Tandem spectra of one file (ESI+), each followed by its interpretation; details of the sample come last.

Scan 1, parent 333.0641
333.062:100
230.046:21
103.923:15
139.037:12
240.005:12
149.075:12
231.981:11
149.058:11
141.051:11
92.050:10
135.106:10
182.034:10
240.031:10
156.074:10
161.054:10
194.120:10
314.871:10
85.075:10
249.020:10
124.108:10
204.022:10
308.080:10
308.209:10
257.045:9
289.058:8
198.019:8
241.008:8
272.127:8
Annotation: The ion is C12H14N4NaO4S+. This ion alone may not settle the call. Observed at 4.1 min.

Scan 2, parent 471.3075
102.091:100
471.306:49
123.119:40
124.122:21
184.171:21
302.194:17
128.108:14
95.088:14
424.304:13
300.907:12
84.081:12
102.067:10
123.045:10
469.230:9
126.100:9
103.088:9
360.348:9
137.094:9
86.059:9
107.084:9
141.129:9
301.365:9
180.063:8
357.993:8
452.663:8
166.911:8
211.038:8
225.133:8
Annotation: C24H43N2O7+; most likely C24H42N2O7 as [M+H]+. No structure assigned. A better scan would help confirm this. Confidence 0.74. Observed at 4.8 min.
Annotated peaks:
  84.081 C5H10N+
  86.059 C4H8NO+
  102.091 C5H12NO+
  103.088 C4H11N2O+
  123.045 C7H7O2+
  123.119 C9H15+
  128.108 C7H14NO+
  137.094 C4H13N2O3+
  141.129 C9H17O+
  184.171 C11H22NO+
  211.038 C13H7O3+
  225.133 C9H21O6+
  302.194 C15H28NO5+
  471.306 precursor

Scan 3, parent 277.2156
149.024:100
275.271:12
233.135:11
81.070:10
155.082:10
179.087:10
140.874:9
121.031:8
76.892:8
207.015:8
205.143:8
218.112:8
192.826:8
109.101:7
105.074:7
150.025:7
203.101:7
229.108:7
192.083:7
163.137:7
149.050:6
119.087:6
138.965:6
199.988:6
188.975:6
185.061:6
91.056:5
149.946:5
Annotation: Tentative composition C18H29O2+. A better scan would help confirm this. Some main peaks are unassigned, so the spectrum may be mixed. Observed at 7.3 min.

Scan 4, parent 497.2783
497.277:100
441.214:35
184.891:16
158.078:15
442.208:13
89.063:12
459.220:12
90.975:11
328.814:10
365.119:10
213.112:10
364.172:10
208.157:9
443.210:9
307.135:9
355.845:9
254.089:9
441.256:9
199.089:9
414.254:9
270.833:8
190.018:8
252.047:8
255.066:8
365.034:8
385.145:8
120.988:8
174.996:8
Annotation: The ion is C28H43NaO4P+. This ion alone may not settle the call. Observed at 8.4 min.

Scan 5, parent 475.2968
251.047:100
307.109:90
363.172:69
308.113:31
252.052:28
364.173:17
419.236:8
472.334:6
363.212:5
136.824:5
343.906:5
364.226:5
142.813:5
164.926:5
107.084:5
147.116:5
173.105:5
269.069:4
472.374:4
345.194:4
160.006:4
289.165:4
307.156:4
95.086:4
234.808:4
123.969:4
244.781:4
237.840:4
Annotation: [M+H]+ of C28H43O4P; best candidate, uncertain: bis(2,4-ditert-butylphenyl) hydrogen phosphate, CC(C)(C)c1ccc(OP(=O)(O)Oc2ccc(C(C)(C)C)cc2C(C)(C)C)c(C(C)(C)C)c1. Likely class: Organic phosphoric acids and derivatives. A better scan would help confirm this. Confidence 0.54. Observed at 8.4 min.
Annotated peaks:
  95.086 C7H11+
  147.116 C11H15+
  251.047 C12H12O4P+
  307.109 C16H20O4P+
  363.172 C20H28O4P+
  363.212 C21H32O3P+
  419.236 C24H36O4P+ (C4H8 lost)
Structure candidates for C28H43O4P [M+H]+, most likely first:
  bis(2,4-ditert-butylphenyl) hydrogen phosphate, CC(C)(C)c1ccc(OP(=O)(O)Oc2ccc(C(C)(C)C)cc2C(C)(C)C)c(C(C)(C)C)c1 54%
  other 46%

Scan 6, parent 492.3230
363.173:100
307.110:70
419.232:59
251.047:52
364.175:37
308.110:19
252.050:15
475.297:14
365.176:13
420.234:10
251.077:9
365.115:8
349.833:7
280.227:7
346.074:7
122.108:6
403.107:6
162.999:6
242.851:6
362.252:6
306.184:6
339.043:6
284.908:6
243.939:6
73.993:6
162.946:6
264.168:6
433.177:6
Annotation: [M+NH4]+ of C28H43O4P; best candidate, uncertain: bis(2,4-ditert-butylphenyl) hydrogen phosphate, CC(C)(C)c1ccc(OP(=O)(O)Oc2ccc(C(C)(C)C)cc2C(C)(C)C)c(C(C)(C)C)c1. Likely class: Organic phosphoric acids and derivatives. Confidence 0.59. Observed at 8.4 min.
Annotated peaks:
  306.184 C14H29NO4P+
  307.110 C16H20O4P+
  362.252 C25H32NO+
  363.173 C20H28O4P+
  419.232 C24H36O4P+ (C4H11N lost)
  475.297 C28H44O4P+ (NH3 lost)
Structure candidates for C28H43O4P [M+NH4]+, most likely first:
  bis(2,4-ditert-butylphenyl) hydrogen phosphate, CC(C)(C)c1ccc(OP(=O)(O)Oc2ccc(C(C)(C)C)cc2C(C)(C)C)c(C(C)(C)C)c1 59%
  bis(2,6-ditert-butylphenyl) hydrogen phosphate, CC(C)(C)c1cccc(C(C)(C)C)c1OP(=O)(O)Oc1c(C(C)(C)C)cccc1C(C)(C)C 4%
  bis(3,5-ditert-butylphenyl) hydrogen phosphate, CC(C)(C)c1cc(OP(=O)(O)Oc2cc(C(C)(C)C)cc(C(C)(C)C)c2)cc(C(C)(C)C)c1 3%
  other 34%

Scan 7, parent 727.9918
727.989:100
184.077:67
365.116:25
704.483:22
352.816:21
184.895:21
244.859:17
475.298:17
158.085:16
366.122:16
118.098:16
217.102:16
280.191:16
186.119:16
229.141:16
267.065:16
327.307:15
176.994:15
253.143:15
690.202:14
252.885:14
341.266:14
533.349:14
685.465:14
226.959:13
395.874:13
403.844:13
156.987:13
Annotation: Fragments with one fitting formula: 118.098 C4H12N3O+. No confident formula. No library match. Observed at 9.7 min.

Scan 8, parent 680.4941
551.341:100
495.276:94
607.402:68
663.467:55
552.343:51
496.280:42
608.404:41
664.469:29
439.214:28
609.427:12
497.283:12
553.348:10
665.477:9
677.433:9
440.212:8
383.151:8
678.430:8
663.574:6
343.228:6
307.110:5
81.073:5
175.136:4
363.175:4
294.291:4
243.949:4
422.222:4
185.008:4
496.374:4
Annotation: Mass differences fit NH3 to 663.467. Formula candidates: C35H70NO11+ 0.32; C48H62N3+ 0.13. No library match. Observed at 11.5 min.

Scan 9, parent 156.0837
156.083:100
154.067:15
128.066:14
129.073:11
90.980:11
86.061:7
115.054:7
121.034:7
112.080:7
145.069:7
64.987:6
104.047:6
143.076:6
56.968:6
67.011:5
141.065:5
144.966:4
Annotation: Mass differences fit HCN to 129.073. No confident formula. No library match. Observed at 12.2 min.

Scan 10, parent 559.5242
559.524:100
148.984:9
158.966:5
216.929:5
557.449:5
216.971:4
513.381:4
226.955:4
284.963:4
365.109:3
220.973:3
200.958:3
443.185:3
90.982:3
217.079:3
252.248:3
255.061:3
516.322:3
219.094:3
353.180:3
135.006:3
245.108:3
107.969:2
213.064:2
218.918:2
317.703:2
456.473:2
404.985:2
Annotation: Tentative composition C34H68N2NaO2+. This ion alone may not settle the call. Observed at 12.8 min.

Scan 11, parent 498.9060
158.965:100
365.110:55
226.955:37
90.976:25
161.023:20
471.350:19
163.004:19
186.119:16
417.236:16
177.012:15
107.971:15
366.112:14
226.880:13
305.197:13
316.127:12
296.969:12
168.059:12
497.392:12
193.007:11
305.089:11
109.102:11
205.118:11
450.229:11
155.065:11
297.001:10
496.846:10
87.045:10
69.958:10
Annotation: Fragments with one fitting formula: 109.102 C8H13+, 87.045 C4H7O2+. No confident formula. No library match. Observed at 13.1 min.

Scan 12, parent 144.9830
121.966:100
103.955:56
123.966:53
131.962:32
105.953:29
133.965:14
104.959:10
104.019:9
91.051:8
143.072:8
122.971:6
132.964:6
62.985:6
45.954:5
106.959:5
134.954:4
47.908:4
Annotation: Reads as inorganic or metal-containing ion. Confidence 0.80. Observed at 13.7 min.

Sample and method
Organism or sample type: Homo sapiens
MS platform: maXis
Method: RPLC positive mode, maXis impact HD
Material: breast milk
Project: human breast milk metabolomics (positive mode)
